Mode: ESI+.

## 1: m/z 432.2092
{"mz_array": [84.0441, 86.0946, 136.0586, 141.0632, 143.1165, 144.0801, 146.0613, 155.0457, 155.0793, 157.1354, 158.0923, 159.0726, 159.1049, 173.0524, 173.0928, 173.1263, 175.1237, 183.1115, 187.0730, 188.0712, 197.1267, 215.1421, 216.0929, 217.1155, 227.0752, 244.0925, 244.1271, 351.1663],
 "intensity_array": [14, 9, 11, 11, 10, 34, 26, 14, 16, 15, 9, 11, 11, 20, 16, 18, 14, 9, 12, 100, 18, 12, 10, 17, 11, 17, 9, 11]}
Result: Low-mass fragments fit 158.0923 C6H12N3O2+, 144.0801 C10H10N+, 84.0441 C4H6NO+. Formula: undetermined. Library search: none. Eluted at 2.2 min.

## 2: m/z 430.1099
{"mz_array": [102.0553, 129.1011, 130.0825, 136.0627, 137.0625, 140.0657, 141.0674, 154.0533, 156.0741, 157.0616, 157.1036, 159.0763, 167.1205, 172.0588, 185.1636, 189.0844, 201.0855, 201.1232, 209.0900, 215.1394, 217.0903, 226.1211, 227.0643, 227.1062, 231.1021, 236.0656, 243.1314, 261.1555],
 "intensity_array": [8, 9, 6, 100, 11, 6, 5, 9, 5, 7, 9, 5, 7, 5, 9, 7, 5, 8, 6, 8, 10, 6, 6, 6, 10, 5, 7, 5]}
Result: Low-mass fragments fit 159.0763 C6H11N2O3+, 102.0553 C4H8NO2+. Formula: undetermined. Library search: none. Eluted at 2.0 min.

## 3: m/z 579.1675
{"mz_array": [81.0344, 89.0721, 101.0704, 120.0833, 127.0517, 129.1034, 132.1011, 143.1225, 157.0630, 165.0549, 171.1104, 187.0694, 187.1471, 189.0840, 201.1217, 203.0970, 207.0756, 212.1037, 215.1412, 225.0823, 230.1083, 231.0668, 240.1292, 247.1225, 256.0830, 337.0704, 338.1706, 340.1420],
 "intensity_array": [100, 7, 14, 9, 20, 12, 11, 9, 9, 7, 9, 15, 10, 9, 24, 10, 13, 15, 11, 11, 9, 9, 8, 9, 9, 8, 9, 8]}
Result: Low-mass fragments fit 101.0704 C4H9N2O+, 81.0344 C5H5O+. Formula: undetermined. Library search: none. Eluted at 1.2 min.

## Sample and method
Organism: Mus musculus
MS platform: maXis 4G
Preparation in this study: Samples extracted with methanol-water (7:3) with sulfadimethoxine internal standard; reverse phase C18 LC-MS on a maXis qTOF, positive electrospray.
Study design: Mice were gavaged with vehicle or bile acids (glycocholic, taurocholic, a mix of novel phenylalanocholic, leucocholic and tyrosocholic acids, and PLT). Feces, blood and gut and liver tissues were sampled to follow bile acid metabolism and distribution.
Material: jejunum
Extract: methanol-water (7:3)
Treatment: glycocholic acid gavage
Study: Bile acids gavage experiment
Tags: bile acids, mice
